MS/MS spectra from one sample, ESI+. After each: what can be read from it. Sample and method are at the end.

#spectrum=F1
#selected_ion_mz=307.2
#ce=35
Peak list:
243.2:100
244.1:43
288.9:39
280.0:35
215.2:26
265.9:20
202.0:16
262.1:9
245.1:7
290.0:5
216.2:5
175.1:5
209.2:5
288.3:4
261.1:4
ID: Best ion formula, uncertain: C21H23O2+. This spectrum alone may not be enough to confirm it. Observed at 1415 s.

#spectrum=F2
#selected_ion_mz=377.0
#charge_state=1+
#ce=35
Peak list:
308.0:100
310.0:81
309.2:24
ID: Best ion formula, uncertain: C15H17Cl3N3O2+. The selected precursor is its M+1 isotope peak. Observed at 1441 s.

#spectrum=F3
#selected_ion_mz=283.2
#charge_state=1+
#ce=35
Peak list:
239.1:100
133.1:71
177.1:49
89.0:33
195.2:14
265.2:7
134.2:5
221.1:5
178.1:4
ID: Best ion formula, uncertain: C12H27O7+. This spectrum alone may not be enough to confirm it. Observed at 1444 s.

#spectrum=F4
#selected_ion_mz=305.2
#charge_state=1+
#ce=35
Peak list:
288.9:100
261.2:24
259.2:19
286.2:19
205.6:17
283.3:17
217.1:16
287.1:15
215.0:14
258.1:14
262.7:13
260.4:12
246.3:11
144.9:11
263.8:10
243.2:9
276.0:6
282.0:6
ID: Best ion formula, uncertain: C12H26NaO7+. This spectrum alone may not be enough to confirm it. Observed at 1451 s.

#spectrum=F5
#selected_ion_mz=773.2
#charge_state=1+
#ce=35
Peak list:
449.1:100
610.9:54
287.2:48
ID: Composition C33H41O21+; not identified further. This scan alone may not settle the call. Observed at 1459 s.

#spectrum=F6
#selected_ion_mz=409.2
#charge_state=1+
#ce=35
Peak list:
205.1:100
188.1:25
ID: Best ion formula, uncertain: C22H25N4O4+. This spectrum alone may not be enough to confirm it. Observed at 1482 s.
Chance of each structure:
- Tryptophan, NC(Cc1c[nH]c2ccccc12)C(=O)O as [2M+H]+ 0.25
- NCC(=O)NC(Cc1ccccc1)C(=O)NC(Cc1c[nH]c2ccccc12)C(=O)O as [M+H]+ 0.03
- none of these 0.72

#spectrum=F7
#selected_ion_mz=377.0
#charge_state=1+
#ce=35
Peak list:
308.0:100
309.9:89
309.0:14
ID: Best ion formula, uncertain: C15H17Cl3N3O2+. The selected precursor is its M+1 isotope peak. Observed at 1529 s.

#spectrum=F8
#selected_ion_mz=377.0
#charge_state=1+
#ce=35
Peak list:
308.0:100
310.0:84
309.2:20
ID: Best ion formula, uncertain: C15H17Cl3N3O2+. The selected precursor is its M+1 isotope peak. Observed at 1535 s.

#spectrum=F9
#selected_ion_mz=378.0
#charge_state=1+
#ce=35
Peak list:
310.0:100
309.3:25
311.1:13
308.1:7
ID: Best ion formula, uncertain: C15H17Cl3N3O2+. The selected precursor is its M+2 isotope peak. Observed at 1541 s.

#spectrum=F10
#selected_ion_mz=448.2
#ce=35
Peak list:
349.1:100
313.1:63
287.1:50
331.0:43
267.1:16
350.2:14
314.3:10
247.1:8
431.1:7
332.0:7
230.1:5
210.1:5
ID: Best ion formula, uncertain: C19H26N7O6+. This spectrum alone may not be enough to confirm it. Observed at 1590 s.

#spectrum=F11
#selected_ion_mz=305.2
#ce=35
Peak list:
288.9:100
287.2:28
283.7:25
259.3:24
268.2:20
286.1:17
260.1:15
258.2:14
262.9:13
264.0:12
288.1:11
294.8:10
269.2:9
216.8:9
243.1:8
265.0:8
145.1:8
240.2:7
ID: Best ion formula, uncertain: C12H26NaO7+. This spectrum alone may not be enough to confirm it. Observed at 1600 s.

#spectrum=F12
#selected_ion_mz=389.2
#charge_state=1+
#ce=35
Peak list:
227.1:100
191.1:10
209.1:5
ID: Best ion formula, uncertain: C19H33O8+. This spectrum alone may not be enough to confirm it. Observed at 1613 s.

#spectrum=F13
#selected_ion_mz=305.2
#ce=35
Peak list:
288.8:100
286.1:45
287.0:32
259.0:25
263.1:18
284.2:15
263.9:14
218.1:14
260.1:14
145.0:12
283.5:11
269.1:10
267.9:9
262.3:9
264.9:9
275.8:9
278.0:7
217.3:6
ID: Best ion formula, uncertain: C14H25O7+. This spectrum alone may not be enough to confirm it. Observed at 1631 s.

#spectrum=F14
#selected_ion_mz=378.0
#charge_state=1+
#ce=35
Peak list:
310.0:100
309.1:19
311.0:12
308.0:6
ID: Best ion formula, uncertain: C15H17Cl3N3O2+. The selected precursor is its M+2 isotope peak. Observed at 1694 s.

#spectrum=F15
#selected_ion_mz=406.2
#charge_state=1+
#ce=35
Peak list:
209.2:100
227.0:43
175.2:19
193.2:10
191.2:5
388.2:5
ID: Best ion formula, uncertain: C19H36NO8+. This spectrum alone may not be enough to confirm it. Observed at 1856 s.

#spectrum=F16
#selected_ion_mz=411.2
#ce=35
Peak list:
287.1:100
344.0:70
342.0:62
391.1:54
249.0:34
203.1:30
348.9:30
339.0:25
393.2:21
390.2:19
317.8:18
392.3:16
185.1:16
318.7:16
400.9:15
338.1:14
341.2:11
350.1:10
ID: Best ion formula, uncertain: C21H31O8+. This spectrum alone may not be enough to confirm it. Observed at 1863 s.

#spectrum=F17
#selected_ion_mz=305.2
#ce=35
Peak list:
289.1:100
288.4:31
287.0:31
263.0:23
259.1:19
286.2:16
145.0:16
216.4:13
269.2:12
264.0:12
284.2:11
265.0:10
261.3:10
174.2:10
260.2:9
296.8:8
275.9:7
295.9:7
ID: Best ion formula, uncertain: C12H26NaO7+. This spectrum alone may not be enough to confirm it. The spectrum may be mixed. Observed at 1929 s.

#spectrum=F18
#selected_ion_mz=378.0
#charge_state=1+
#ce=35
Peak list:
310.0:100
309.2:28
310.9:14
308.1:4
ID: Best ion formula, uncertain: C15H17Cl3N3O2+. The selected precursor is its M+2 isotope peak. Observed at 1942 s.

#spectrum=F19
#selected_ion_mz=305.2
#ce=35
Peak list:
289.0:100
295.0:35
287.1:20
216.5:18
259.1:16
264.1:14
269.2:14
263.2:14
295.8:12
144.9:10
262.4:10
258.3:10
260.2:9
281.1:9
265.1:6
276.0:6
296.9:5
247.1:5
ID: Best ion formula, uncertain: C12H26NaO7+. This spectrum alone may not be enough to confirm it. Observed at 1969 s.

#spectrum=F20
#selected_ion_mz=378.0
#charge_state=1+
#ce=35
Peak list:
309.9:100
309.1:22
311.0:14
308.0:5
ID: Best ion formula, uncertain: C15H17Cl3N3O2+. The selected precursor is its M+2 isotope peak. Observed at 1992 s.

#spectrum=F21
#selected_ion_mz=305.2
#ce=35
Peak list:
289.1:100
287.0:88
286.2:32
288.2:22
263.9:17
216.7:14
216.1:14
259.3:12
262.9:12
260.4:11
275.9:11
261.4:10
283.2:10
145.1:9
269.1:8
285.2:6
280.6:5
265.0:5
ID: Best ion formula, uncertain: C12H26NaO7+. This spectrum alone may not be enough to confirm it. Observed at 2011 s.

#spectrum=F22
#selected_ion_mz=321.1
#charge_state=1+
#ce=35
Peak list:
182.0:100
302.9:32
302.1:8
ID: Best ion formula, uncertain: C16H21N2O5+. This spectrum alone may not be enough to confirm it. Observed at 2055 s.

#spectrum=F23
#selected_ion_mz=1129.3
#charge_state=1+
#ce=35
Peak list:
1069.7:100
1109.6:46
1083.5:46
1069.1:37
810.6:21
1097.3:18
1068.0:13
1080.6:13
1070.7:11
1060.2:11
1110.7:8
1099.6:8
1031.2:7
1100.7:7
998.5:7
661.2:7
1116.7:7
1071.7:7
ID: Composition C52H57O28+; not identified further. This ion alone may not settle the call. Observed at 2079 s.

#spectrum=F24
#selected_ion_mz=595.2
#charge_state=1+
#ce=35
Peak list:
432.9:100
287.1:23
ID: Best ion formula, uncertain: C27H31O15+. This spectrum alone may not be enough to confirm it. Observed at 2086 s.

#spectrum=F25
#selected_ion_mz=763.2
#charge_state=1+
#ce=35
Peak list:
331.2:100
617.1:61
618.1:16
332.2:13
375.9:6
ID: Composition C33H40NaO19+; not identified further. This ion alone may not settle the call. Observed at 2107 s.

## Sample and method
Species named by the depositors: Lotus japonicus
Mass spectrometer: LTQ-FT (Thermo Fisher Scientific)
Sample: tissue: leaf; organism: Lotus japonicus; ecotype: MG-20
Data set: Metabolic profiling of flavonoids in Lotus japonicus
